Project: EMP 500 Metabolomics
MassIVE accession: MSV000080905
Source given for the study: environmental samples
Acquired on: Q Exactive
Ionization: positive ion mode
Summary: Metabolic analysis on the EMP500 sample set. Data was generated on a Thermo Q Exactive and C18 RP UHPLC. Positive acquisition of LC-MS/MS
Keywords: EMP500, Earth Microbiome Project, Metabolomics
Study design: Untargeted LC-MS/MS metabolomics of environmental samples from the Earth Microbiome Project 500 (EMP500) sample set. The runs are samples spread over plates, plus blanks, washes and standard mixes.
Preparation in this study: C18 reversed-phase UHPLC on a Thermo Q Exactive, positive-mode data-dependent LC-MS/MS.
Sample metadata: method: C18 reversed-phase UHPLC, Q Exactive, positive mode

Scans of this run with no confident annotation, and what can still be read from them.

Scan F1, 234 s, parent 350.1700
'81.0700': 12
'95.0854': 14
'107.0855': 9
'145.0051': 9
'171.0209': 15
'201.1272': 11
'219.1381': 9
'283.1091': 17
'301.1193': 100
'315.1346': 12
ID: Neutral losses: H2O + NH3 to 315.1346. Fragments with one fitting formula: 107.0855 C8H11+, 95.0854 C7H11+, 81.0700 C6H9+. Tentative formulas, best first: C17H24N3O5+, score 0.31.

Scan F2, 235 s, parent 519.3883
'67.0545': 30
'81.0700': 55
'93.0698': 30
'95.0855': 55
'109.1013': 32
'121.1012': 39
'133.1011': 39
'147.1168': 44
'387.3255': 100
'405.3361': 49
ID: Tentative formulas, best first: C28H55O8+, score 0.53. If right, neutral C28H54O8, [M+H]+. Under C28H55O8+: fragments: 405.3361 C26H45O3+, 387.3255 C26H43O2+, 147.1168 C11H15+, 133.1011 C10H13+, 121.1012 C9H13+, 109.1013 C8H13+, 95.0855 C7H11+, 93.0698 C7H9+, 81.0700 C6H9+, 67.0545 C5H7+.

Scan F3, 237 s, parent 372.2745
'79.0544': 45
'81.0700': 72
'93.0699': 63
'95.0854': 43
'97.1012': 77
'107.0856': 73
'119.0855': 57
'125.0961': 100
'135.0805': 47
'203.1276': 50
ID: Ion formula C20H38NO5+; adduct and structure open. This scan alone may not settle the call.
Assigned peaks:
  203.1276: C10H19O4+
  135.0805: C9H11O+
  125.0961: C8H13O+
  119.0855: C9H11+
  107.0856: C8H11+
  97.1012: C7H13+
  95.0854: C7H11+
  93.0699: C7H9+
  81.0700: C6H9+
  79.0544: C6H7+

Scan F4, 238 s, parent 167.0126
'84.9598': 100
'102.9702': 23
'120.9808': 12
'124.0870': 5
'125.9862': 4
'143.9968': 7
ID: Reads as inorganic or metal-containing ion.

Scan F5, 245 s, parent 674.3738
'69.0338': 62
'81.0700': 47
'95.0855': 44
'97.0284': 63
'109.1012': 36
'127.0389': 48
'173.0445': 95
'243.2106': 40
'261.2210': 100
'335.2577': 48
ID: Ion C33H56NO13+, likely [M+NH4]+ of C33H52O13; structure open.
Assigned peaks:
  335.2577: C21H35O3+
  261.2210: C18H29O+
  243.2106: C18H27+
  173.0445: C7H9O5+
  127.0389: C6H7O3+
  109.1012: C8H13+
  97.0284: C5H5O2+
  95.0855: C7H11+
  81.0700: C6H9+
  69.0338: C4H5O+

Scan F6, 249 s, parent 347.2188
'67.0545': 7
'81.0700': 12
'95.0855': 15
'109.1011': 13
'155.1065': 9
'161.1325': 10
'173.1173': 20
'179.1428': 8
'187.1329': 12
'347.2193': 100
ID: Ion C19H32NaO4+, likely [M+Na]+ of C19H32O4; structure open.
Assigned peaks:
  347.2193: C19H32NaO4+ precursor
  187.1329: C10H19O3+
  179.1428: C12H19O+
  173.1173: C9H17O3+
  161.1325: C12H17+
  155.1065: C9H15O2+
  109.1011: C8H13+
  95.0855: C7H11+
  81.0700: C6H9+
  67.0545: C5H7+

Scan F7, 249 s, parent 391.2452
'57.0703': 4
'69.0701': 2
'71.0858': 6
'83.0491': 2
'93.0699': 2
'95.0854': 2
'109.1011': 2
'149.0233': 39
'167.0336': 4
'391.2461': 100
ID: Ion C21H36NaO5+, likely [M+Na]+ of C21H36O5; structure open. This scan alone may not settle the call.
Assigned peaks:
  391.2461: C21H36NaO5+ precursor
  167.0336: C8H7O4+
  149.0233: C8H5O3+
  109.1011: C8H13+
  95.0854: C7H11+
  93.0699: C7H9+
  83.0491: C5H7O+
  71.0858: C5H11+
  69.0701: C5H9+
  57.0703: C4H9+

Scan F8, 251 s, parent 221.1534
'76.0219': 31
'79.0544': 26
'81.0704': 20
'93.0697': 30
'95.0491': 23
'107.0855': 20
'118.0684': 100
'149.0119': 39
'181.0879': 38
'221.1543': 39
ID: Ion formula C14H21O2+; adduct and structure open.
Assigned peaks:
  221.1543: C14H21O2+ precursor
  107.0855: C8H11+
  95.0491: C6H7O+
  93.0697: C7H9+
  81.0704: C6H9+
  79.0544: C6H7+

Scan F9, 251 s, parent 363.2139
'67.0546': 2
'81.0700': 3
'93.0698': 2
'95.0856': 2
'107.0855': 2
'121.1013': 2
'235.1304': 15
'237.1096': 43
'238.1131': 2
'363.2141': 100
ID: Ion C19H32NaO5+, likely [M+Na]+ of C19H32O5; structure open.
Assigned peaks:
  363.2141: C19H32NaO5+ precursor
  237.1096: C11H18NaO4+
  235.1304: C12H20NaO3+
  107.0855: C8H11+
  95.0856: C7H11+
  93.0698: C7H9+
  81.0700: C6H9+
  67.0546: C5H7+

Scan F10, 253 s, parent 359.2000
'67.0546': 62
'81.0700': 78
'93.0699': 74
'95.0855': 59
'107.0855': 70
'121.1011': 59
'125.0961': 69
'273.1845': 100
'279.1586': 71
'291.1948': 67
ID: Ion formula probably C20H32KO3+.
Assigned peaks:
  291.1948: C18H27O3+ (C2H5K lost)
  273.1845: C18H25O2+ (C2H7KO lost)
  125.0961: C8H13O+
  121.1011: C9H13+
  107.0855: C8H11+
  95.0855: C7H11+
  93.0699: C7H9+
  81.0700: C6H9+
  67.0546: C5H7+

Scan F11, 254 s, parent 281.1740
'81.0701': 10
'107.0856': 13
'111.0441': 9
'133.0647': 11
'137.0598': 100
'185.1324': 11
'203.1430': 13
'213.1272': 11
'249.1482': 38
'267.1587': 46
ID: Ion C16H25O4+, likely [M+H]+ of C16H24O4; structure open.
Assigned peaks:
  267.1587: C15H23O4+ (CH2 lost)
  249.1482: C15H21O3+ (CH4O lost)
  213.1272: C15H17O+ (CH8O3 lost)
  203.1430: C14H19O+ (C2H6O3 lost)
  185.1324: C14H17+ (C2H8O4 lost)
  137.0598: C8H9O2+
  133.0647: C9H9O+
  111.0441: C6H7O2+
  107.0856: C8H11+
  81.0701: C6H9+

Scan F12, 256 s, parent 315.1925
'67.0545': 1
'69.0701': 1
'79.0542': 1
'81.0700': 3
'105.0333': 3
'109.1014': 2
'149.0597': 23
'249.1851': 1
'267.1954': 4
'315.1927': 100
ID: Fragments with one fitting formula: 109.1014 C8H13+, 81.0700 C6H9+, 67.0545 C5H7+.

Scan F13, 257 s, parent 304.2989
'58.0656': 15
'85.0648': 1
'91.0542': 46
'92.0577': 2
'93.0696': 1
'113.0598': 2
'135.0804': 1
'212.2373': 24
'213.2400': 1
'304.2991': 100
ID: Tentatively Benzododecinium, CCCCCCCCCCCC[N+](C)(C)Cc1ccccc1 or a related isomer (C21H38N, [M]+).
Structure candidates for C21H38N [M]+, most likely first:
  Benzododecinium, CCCCCCCCCCCC[N+](C)(C)Cc1ccccc1 70%
  something else 30%
Assigned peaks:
  304.2991: C21H38N+ precursor
  212.2373: C14H30N+ (C7H8 lost)
  91.0542: C7H7+
  58.0656: C3H8N+

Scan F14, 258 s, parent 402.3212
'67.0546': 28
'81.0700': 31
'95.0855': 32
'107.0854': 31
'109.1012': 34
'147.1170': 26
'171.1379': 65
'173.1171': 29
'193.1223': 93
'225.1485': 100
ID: Ion C22H44NO5+, likely [M+NH4]+ of C22H40O5; structure open. This scan alone may not settle the call.
Assigned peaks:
  193.1223: C12H17O2+
  173.1171: C9H17O3+
  171.1379: C10H19O2+
  147.1170: C11H15+
  109.1012: C8H13+
  107.0854: C8H11+
  95.0855: C7H11+
  81.0700: C6H9+
  67.0546: C5H7+

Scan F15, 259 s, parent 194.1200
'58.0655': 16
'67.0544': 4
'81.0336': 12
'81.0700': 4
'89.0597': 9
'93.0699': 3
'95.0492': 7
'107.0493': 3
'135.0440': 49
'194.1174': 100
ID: Ion C11H16NO2+, likely [M+H]+ of C11H15NO2; structure open.
Structure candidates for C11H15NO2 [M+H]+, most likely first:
  Butyl 4-aminobenzoate, CCCCOC(=O)c1ccc(N)cc1 20%
  pentyl pyridine-4-carboxylate, CCCCCOC(=O)c1ccncc1 4%
  something else 76%
Assigned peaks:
  194.1174: C11H16NO2+ precursor
  135.0440: C8H7O2+ (C3H9N lost)
  107.0493: C7H7O+ (C4H9NO lost)
  95.0492: C6H7O+ (C5H9NO lost)
  93.0699: C7H9+
  81.0700: C6H9+
  81.0336: C5H5O+
  67.0544: C5H7+
  58.0655: C3H8N+

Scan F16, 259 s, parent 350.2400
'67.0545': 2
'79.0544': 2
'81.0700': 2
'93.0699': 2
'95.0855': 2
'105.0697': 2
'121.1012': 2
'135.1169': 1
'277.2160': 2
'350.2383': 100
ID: Ion formula probably C21H33O4+. What was isolated is the M+1 isotope of that ion.

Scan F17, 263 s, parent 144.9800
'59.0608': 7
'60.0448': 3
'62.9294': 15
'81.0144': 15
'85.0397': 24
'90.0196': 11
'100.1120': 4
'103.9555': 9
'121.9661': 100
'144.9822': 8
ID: No annotation.

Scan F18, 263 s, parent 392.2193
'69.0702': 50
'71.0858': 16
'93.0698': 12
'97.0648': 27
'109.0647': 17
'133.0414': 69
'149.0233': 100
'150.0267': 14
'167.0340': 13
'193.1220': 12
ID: Fragments with one fitting formula: 93.0698 C7H9+, 71.0858 C5H11+, 69.0702 C5H9+. Tentative formulas, best first: C18H35NO6P+, score 0.11.

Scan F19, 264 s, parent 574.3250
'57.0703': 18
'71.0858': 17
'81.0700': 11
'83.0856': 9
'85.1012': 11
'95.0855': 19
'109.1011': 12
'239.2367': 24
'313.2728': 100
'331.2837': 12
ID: A weak lead: SQMG 16:0, C25H48O11S, [M+NH4]+.
Assigned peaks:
  331.2837: C19H39O4+
  313.2728: C19H37O3+
  239.2367: C16H31O+
  109.1011: C8H13+
  95.0855: C7H11+
  85.1012: C6H13+
  83.0856: C6H11+
  81.0700: C6H9+
  71.0858: C5H11+
  57.0703: C4H9+

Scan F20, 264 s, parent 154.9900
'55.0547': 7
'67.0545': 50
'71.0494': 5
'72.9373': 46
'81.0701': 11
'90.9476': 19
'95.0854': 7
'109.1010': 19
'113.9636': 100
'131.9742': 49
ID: Probably not a sample metabolite as such: iron adduct ion, FeC4H7N2O+.

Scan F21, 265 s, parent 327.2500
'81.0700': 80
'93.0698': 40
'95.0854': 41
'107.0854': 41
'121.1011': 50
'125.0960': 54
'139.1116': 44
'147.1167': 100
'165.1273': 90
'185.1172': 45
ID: Ion formula probably C19H35O4+. This scan alone may not settle the call.
Assigned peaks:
  185.1172: C10H17O3+
  165.1273: C11H17O+
  147.1167: C11H15+
  139.1116: C9H15O+
  125.0960: C8H13O+
  121.1011: C9H13+
  107.0854: C8H11+
  95.0854: C7H11+
  93.0698: C7H9+
  81.0700: C6H9+

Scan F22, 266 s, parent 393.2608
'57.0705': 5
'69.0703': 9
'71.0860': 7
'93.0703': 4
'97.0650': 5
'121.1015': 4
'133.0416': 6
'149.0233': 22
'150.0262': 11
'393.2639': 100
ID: Ion C23H37O5+, likely [M+H]+ of C23H36O5; structure open. This scan alone may not settle the call.
Assigned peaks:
  393.2639: C23H37O5+ precursor
  149.0233: C8H5O3+
  121.1015: C9H13+
  97.0650: C6H9O+
  93.0703: C7H9+
  71.0860: C5H11+
  69.0703: C5H9+
  57.0705: C4H9+

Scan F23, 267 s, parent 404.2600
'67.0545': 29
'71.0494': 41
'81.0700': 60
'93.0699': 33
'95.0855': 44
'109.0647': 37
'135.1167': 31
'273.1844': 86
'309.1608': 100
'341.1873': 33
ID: Fragments with one fitting formula: 135.1167 C10H15+, 95.0855 C7H11+, 93.0699 C7H9+, 81.0700 C6H9+, 67.0545 C5H7+.

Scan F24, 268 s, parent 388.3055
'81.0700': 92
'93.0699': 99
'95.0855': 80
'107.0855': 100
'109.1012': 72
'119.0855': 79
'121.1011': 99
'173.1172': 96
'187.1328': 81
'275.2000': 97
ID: Ion C21H42NO5+, likely [M+NH4]+ of C21H38O5; structure open.
Assigned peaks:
  275.2000: C18H27O2+
  187.1328: C10H19O3+
  173.1172: C9H17O3+
  121.1011: C9H13+
  119.0855: C9H11+
  109.1012: C8H13+
  107.0855: C8H11+
  95.0855: C7H11+
  93.0699: C7H9+
  81.0700: C6H9+

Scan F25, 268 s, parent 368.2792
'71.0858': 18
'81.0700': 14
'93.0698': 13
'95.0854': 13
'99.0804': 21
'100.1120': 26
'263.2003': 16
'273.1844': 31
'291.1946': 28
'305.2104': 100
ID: Ion formula probably C21H38NO4+.
Assigned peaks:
  305.2104: C19H29O3+ (C2H9NO lost)
  291.1946: C18H27O3+ (C3H11NO lost)
  273.1844: C18H25O2+ (C3H13NO2 lost)
  263.2003: C17H27O2+
  99.0804: C6H11O+
  95.0854: C7H11+
  93.0698: C7H9+
  81.0700: C6H9+
  71.0858: C5H11+

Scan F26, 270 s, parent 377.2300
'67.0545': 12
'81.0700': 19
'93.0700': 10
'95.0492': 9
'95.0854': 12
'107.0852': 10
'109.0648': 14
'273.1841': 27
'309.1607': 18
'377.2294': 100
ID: Ion formula probably C22H33O5+. This scan alone may not settle the call.
Assigned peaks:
  377.2294: C22H33O5+ precursor
  273.1841: C18H25O2+
  109.0648: C7H9O+
  107.0852: C8H11+
  95.0854: C7H11+
  95.0492: C6H7O+
  93.0700: C7H9+
  81.0700: C6H9+
  67.0545: C5H7+

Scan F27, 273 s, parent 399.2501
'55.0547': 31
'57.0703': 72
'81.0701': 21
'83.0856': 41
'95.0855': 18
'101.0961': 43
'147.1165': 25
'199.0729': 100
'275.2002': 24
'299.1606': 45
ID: [M+H]+ of C18H39O7P; best candidate, uncertain: Tri(butoxyethyl)phosphate, CCCCOCCOP(=O)(OCCOCCCC)OCCOCCCC.
Structure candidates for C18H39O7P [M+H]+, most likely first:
  Tri(butoxyethyl)phosphate, CCCCOCCOP(=O)(OCCOCCCC)OCCOCCCC 61%
  something else 39%
Assigned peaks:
  299.1606: C12H28O6P+
  199.0729: C6H16O5P+
  147.1165: C11H15+
  101.0961: C6H13O+
  95.0855: C7H11+
  83.0856: C6H11+
  81.0701: C6H9+
  57.0703: C4H9+
  55.0547: C4H7+

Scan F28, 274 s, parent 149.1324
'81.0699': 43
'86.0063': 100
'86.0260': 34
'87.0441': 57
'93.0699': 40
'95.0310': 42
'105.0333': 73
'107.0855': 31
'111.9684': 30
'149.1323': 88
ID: Ion formula probably C11H17+.

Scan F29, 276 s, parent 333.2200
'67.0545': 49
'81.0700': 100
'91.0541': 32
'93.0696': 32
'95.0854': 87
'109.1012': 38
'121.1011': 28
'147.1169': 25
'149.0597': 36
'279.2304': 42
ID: Tentative formulas, best first: C24H29O+, score 0.66. Under C24H29O+: fragment formulas: 147.1169 C11H15+, 121.1011 C9H13+, 109.1012 C8H13+, 95.0854 C7H11+, 93.0696 C7H9+, 91.0541 C7H7+, 81.0700 C6H9+, 67.0545 C5H7+.

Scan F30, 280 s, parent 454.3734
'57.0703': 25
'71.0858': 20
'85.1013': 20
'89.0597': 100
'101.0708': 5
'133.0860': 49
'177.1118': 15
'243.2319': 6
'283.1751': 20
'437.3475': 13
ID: Tentatively CCCCCCCCCCCOCCOCCOCCOCCOCCOCCO or a related isomer (C23H48O7, [M+NH4]+).
Structure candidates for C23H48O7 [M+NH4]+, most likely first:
  CCCCCCCCCCCOCCOCCOCCOCCOCCOCCO 67%
  something else 33%
Assigned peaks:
  437.3475: C23H49O7+ (NH3 lost)
  283.1751: C12H27O7+
  243.2319: C15H31O2+
  177.1118: C8H17O4+
  133.0860: C6H13O3+
  89.0597: C4H9O2+
  85.1013: C6H13+
  71.0858: C5H11+
  57.0703: C4H9+

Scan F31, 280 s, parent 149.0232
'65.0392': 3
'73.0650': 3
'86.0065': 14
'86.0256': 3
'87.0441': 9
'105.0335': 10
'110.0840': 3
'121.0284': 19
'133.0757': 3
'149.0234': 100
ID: Ion formula C8H5O3+; adduct and structure open.

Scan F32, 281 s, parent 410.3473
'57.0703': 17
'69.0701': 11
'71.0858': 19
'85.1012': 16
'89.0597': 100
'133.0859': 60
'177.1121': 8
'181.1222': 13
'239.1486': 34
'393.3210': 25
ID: Tentatively 2-[2-[2-[2-(2-undecoxyethoxy)ethoxy]ethoxy]ethoxy]ethanol, CCCCCCCCCCCOCCOCCOCCOCCOCCO or a related isomer (C21H44O6, [M+NH4]+).
Structure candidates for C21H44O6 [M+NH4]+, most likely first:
  2-[2-[2-[2-(2-undecoxyethoxy)ethoxy]ethoxy]ethoxy]ethanol, CCCCCCCCCCCOCCOCCOCCOCCOCCO 62%
  CC(C)CCCCCCCCOCCOCCOCCOCCOCCO 5%
  something else 33%
Assigned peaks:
  393.3210: C21H45O6+ (NH3 lost)
  239.1486: C10H23O6+
  181.1222: C11H17O2+
  85.1012: C6H13+
  71.0858: C5H11+
  69.0701: C5H9+
  57.0703: C4H9+

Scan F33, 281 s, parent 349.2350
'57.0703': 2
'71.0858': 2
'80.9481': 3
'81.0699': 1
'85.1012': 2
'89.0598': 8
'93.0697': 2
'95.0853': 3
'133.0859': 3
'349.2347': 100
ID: Ion C19H34NaO4+, likely [M+Na]+ of C19H34O4; structure open.
Assigned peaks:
  349.2347: C19H34NaO4+ precursor
  95.0853: C7H11+
  93.0697: C7H9+
  85.1012: C6H13+
  81.0699: C6H9+
  71.0858: C5H11+
  57.0703: C4H9+

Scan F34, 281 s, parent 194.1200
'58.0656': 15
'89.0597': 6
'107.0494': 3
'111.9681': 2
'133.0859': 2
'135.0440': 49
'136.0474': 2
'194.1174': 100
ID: Ion C11H16NO2+, likely [M+H]+ of C11H15NO2; structure open.
Structure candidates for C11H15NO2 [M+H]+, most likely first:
  Butyl 4-aminobenzoate, CCCCOC(=O)c1ccc(N)cc1 20%
  pentyl pyridine-4-carboxylate, CCCCCOC(=O)c1ccncc1 4%
  something else 76%
Assigned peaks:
  194.1174: C11H16NO2+ precursor
  135.0440: C8H7O2+ (C3H9N lost)
  107.0494: C7H7O+ (C4H9NO lost)
  58.0656: C3H8N+
